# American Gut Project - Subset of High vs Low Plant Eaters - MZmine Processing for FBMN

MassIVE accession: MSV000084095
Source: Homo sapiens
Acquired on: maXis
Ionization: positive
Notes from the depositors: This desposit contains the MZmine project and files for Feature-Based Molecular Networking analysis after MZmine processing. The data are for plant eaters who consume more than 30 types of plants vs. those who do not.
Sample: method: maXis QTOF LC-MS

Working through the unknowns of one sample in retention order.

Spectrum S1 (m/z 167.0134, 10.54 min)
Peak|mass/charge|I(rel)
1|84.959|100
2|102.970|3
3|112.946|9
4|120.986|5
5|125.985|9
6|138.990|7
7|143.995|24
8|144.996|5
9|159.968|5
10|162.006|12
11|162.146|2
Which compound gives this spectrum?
Reads as inorganic or metal-containing ion.

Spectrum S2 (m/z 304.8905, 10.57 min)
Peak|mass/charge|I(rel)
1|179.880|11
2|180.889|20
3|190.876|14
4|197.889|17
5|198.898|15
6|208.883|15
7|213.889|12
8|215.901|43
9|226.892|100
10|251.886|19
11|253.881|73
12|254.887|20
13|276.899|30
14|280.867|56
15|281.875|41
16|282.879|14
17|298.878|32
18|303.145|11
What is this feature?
Reads as inorganic or metal-containing ion.

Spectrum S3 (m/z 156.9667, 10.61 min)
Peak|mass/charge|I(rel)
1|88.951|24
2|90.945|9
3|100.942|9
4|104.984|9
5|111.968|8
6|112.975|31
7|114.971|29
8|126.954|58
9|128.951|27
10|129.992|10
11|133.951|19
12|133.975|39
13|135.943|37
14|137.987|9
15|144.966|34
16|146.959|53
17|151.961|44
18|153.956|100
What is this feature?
Reads as inorganic or metal-containing ion.

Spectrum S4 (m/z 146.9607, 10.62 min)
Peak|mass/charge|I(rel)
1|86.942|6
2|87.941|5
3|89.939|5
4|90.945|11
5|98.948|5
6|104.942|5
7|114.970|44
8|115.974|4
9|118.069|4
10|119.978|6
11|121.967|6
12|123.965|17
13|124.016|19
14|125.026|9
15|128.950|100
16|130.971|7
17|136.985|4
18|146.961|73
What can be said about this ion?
Reads as inorganic or metal-containing ion.

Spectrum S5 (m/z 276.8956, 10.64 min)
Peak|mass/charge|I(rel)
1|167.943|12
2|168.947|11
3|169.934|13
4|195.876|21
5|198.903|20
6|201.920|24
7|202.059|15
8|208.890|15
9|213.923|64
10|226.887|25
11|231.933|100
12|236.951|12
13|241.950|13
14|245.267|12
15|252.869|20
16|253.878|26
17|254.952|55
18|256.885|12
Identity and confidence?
Reads as inorganic or metal-containing ion.

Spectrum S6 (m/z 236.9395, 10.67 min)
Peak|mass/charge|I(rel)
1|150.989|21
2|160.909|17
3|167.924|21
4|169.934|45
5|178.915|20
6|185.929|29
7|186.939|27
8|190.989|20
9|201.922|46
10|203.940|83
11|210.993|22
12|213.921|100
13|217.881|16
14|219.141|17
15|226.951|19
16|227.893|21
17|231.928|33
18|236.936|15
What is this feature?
Reads as inorganic or metal-containing ion.

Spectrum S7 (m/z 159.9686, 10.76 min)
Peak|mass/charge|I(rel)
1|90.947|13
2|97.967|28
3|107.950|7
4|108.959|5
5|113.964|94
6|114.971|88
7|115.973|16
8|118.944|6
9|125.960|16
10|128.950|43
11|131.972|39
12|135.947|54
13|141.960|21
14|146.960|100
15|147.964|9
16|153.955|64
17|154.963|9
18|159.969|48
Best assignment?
Reads as inorganic or metal-containing ion.

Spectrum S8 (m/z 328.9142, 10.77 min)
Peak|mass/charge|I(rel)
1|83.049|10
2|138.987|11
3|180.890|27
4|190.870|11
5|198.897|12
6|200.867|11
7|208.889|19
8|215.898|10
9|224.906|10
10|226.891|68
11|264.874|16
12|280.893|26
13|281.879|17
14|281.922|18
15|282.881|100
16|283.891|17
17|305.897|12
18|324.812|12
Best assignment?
Reads as inorganic or metal-containing ion.

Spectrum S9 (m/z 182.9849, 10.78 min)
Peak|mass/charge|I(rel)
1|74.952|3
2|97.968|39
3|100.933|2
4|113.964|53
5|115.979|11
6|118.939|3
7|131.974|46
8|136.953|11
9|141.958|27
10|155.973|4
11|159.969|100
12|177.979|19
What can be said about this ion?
Reads as inorganic or metal-containing ion.

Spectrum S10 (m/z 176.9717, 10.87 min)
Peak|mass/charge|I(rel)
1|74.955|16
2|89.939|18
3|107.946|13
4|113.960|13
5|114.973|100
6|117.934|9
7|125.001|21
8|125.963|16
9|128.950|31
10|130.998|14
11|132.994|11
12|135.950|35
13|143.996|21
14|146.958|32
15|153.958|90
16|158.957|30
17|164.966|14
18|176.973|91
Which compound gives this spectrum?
Likely iron adduct ion: FeC3H7NO4+.

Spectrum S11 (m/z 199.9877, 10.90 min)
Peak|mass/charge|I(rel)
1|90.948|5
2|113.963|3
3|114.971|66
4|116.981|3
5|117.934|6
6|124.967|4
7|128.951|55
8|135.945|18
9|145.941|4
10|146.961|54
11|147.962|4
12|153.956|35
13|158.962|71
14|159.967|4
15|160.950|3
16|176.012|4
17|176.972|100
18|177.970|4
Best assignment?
Reads as inorganic or metal-containing ion.

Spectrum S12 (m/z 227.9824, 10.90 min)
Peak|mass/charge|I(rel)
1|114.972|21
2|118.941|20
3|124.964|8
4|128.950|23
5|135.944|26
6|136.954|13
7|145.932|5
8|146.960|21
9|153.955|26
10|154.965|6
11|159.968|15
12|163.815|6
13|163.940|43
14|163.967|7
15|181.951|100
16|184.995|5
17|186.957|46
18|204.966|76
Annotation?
Reads as inorganic or metal-containing ion.

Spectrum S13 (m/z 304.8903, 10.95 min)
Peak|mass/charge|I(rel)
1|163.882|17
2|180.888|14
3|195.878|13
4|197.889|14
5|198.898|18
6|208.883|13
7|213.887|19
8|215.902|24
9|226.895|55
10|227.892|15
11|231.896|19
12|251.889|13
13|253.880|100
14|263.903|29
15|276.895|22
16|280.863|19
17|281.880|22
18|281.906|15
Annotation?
Reads as inorganic or metal-containing ion. A better scan would help confirm this.

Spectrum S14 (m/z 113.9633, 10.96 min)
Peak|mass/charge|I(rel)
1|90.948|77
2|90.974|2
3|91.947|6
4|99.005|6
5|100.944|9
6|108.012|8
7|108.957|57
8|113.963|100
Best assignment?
Reads as inorganic or metal-containing ion.

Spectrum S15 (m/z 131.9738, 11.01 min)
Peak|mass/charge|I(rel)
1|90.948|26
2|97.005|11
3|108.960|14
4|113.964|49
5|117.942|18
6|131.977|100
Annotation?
Reads as inorganic or metal-containing ion.

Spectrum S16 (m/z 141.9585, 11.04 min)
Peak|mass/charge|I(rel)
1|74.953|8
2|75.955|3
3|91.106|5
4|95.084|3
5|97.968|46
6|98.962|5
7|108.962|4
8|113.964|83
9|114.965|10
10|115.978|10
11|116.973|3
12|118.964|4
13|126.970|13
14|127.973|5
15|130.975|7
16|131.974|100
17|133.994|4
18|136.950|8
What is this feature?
Reads as inorganic or metal-containing ion.

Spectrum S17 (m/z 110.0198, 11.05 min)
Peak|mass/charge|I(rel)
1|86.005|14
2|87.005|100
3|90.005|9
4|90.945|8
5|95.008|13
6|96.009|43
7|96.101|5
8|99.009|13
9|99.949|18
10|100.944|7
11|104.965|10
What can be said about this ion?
Likely magnesium adduct ion: MgC2H7O2Na+. A better scan would help confirm this.

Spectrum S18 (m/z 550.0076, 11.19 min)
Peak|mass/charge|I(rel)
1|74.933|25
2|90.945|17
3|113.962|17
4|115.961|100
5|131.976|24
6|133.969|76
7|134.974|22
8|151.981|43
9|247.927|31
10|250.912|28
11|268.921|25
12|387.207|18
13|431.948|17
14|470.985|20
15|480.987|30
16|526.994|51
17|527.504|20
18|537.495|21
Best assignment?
Reads as inorganic or metal-containing ion.

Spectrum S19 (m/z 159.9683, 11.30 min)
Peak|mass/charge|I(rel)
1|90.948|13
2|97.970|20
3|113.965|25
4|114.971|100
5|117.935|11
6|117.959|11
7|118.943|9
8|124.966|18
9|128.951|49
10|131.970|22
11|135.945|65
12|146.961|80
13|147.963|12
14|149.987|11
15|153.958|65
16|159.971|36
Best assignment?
Reads as inorganic or metal-containing ion.

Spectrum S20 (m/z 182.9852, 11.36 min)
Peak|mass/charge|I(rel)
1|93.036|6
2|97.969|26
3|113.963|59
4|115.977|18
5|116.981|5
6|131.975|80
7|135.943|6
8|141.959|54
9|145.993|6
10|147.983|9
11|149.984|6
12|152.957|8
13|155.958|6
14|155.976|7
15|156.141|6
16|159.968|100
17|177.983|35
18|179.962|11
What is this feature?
Reads as inorganic or metal-containing ion.

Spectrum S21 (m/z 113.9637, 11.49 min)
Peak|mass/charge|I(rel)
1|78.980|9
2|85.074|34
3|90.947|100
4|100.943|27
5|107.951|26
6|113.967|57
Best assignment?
Reads as inorganic or metal-containing ion.

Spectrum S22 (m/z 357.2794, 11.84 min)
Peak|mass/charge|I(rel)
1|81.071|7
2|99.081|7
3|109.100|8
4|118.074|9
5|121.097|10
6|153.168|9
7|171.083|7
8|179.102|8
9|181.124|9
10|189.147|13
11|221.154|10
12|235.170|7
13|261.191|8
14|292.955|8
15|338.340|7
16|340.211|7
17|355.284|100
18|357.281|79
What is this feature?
Low-mass fragments fit 121.097 C4H13N2O2+, 99.081 C6H11O+. Formula: undetermined. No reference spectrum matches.

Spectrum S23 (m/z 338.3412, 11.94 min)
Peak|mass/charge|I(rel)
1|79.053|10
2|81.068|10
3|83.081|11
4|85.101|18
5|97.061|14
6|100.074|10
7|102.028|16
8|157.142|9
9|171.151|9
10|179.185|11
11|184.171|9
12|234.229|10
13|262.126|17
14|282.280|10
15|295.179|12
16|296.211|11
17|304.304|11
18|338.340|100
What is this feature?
Ion formula probably C22H44NO+. A better scan would help confirm this.

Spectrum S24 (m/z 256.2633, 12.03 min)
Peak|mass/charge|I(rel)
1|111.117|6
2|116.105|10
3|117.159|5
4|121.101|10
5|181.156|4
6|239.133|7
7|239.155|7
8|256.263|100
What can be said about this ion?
Composition C16H34NO+; not identified further.

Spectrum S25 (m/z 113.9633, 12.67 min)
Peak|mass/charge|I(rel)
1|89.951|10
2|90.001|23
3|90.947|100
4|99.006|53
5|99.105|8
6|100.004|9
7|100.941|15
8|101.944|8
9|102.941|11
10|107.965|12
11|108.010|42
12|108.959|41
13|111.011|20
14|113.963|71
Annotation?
Reads as inorganic or metal-containing ion.
